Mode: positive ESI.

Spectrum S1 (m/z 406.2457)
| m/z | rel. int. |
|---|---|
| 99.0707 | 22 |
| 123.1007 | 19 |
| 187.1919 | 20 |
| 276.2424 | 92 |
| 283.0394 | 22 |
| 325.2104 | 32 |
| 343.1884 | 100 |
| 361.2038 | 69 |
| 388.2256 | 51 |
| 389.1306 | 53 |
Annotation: No confident match or formula. Observed at 0.3 min.

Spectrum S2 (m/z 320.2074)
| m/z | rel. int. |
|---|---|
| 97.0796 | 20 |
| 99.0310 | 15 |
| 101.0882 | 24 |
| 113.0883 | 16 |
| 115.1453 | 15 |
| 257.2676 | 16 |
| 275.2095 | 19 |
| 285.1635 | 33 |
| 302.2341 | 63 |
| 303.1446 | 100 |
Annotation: Unknown. Observed at 0.9 min.

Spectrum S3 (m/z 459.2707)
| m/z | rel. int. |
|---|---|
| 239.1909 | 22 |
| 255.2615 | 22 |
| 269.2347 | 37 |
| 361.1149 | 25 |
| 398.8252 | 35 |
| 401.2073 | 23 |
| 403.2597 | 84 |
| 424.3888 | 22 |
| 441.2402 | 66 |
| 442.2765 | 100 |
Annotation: Tentative composition C25H40NaO6+. Much of the strong signal is not assigned to this ion. Observed at 1.0 min.

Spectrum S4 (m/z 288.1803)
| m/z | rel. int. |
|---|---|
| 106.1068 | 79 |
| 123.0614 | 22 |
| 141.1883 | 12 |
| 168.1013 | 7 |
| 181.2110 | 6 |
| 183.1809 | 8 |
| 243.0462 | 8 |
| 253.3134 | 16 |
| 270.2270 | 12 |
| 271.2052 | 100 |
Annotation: Tentative composition C14H26NO5+. This scan alone may not settle the call. Much of the strong signal is not assigned to this ion. Observed at 1.5 min.

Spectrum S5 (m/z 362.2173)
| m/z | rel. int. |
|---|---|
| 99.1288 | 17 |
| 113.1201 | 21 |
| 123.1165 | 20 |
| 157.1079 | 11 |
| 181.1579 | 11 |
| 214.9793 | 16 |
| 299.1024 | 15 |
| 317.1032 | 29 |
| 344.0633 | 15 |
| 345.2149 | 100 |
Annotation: By mass alone: 157.1079 C6H13N4O+, 123.1165 C9H15+. Formula candidates: C18H36NO2S2+, score 0.09; C17H32NO7+, score 0.08. Observed at 2.2 min.

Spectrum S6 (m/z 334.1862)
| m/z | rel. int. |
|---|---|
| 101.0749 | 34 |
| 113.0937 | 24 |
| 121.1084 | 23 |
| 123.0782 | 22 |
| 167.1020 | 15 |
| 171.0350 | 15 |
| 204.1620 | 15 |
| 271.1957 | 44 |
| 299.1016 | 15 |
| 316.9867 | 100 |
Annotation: Not annotated. Observed at 2.3 min.

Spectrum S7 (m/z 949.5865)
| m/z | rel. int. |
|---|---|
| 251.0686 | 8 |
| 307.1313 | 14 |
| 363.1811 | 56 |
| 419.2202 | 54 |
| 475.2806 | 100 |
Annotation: Tentative composition C56H87O8P2+. This ion alone may not settle the call. Observed at 2.8 min.

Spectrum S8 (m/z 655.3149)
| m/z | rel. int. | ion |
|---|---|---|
| 313.1196 | 6 |  |
| 369.1823 | 19 |  |
| 543.1904 | 48 | C19H36NaO16+ |
| 599.2528 | 100 | C23H44NaO16+ (C4H8 lost) |
| 655.3151 | 62 | C27H52NaO16+ (precursor) |
Annotation: Tentative composition C27H52NaO16+. This ion alone may not settle the call. Estimated probability 0.51. Observed at 3.1 min.

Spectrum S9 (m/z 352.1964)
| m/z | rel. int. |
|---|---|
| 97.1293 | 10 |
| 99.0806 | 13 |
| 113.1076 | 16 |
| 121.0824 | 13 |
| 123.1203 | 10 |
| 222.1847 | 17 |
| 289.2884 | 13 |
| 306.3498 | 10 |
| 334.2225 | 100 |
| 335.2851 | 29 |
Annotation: By mass alone: 113.1076 C6H13N2+, 99.0806 C6H11O+. Observed at 3.2 min.

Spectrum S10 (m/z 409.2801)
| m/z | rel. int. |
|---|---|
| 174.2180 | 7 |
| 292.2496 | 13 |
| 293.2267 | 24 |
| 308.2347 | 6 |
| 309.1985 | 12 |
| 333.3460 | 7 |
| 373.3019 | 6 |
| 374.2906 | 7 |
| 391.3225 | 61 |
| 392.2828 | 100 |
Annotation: Tentative composition C21H37N4O4+. This ion alone may not settle the call. Much of the strong signal is not assigned to this ion. Observed at 3.6 min.

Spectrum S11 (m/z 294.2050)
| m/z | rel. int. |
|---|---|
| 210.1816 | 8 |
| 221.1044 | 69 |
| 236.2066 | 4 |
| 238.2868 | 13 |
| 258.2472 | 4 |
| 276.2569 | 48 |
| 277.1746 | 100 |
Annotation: Tentative composition C17H28NO3+. This scan alone may not settle the call. Observed at 3.7 min.

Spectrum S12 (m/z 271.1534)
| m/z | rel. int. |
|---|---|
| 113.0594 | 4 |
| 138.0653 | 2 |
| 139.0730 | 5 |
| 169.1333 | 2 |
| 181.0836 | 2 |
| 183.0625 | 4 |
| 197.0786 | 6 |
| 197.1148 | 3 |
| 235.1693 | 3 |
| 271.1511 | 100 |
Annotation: Unknown. Observed at 3.7 min.

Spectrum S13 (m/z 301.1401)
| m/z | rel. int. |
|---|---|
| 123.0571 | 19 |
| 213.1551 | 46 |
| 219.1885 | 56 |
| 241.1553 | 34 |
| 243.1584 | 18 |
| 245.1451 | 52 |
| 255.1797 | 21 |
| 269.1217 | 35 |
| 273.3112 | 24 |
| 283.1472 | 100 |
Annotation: Tentative composition C16H22NaO4+. Observed at 3.8 min.

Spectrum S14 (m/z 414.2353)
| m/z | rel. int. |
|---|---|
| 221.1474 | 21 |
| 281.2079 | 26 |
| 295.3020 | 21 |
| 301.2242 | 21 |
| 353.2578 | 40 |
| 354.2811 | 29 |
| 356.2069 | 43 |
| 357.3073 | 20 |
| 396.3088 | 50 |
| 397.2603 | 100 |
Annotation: Tentative composition C21H33N3NaO4+. This ion alone may not settle the call. Observed at 3.8 min.

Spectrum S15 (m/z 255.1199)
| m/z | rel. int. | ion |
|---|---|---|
| 104.9921 | 15 |  |
| 123.0415 | 34 | C5H8NaO2+ |
| 137.0574 | 5 | C6H10NaO2+ |
| 138.0651 | 7 |  |
| 181.0836 | 100 | C8H14NaO3+ (C3H6O2 lost) |
| 183.0629 | 4 | C7H12NaO4+ (C4H8O lost) |
| 195.1382 | 5 |  |
| 197.0788 | 5 | C8H14NaO4+ (C3H6O lost) |
| 197.1145 | 8 | C9H18NaO3+ (C2H2O2 lost) |
| 255.1201 | 82 | C11H20NaO5+ (precursor) |
Annotation: Tentative composition C11H20NaO5+. Estimated probability 0.65. Observed at 3.8 min.

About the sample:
Source: Homo sapiens
Acquired on: LTQ Orbitrap Velos
Study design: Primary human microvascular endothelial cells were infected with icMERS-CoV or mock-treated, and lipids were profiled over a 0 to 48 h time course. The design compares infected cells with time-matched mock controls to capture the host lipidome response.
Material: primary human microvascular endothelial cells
Treatment: icMERS-CoV infection
Extract: MPLEx chloroform phase (lipids)
Time: 24 h
Method: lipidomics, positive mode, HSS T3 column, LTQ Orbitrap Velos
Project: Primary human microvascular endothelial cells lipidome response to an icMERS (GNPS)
